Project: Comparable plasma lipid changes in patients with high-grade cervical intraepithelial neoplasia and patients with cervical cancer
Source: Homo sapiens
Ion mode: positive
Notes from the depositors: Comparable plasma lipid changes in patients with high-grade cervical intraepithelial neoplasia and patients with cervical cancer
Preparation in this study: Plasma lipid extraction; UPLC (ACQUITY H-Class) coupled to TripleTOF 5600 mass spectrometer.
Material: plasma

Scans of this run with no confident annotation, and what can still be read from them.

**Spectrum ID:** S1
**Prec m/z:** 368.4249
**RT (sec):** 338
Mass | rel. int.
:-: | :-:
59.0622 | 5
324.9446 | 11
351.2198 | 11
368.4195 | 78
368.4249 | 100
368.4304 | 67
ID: Ion formula probably C25H54N+.

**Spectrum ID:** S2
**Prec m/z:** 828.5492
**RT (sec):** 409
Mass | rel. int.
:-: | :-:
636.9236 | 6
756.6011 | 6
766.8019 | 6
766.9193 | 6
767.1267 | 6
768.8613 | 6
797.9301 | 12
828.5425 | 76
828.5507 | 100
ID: Ion formula probably C48H79NO8P+. A better scan would help confirm this.

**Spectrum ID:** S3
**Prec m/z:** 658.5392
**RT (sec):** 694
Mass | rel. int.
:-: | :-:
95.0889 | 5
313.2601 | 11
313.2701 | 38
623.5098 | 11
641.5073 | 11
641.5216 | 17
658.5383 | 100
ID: The ion is C41H72NO5+.

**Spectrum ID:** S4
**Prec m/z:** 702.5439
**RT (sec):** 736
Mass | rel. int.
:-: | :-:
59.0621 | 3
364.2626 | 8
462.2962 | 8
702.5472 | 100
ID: Ion formula probably C39H77NO7P+.

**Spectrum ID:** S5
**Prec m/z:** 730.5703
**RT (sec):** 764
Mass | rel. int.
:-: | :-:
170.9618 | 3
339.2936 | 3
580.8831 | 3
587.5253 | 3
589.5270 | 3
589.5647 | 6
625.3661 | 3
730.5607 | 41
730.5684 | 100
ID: Ion formula probably C41H81NO7P+.
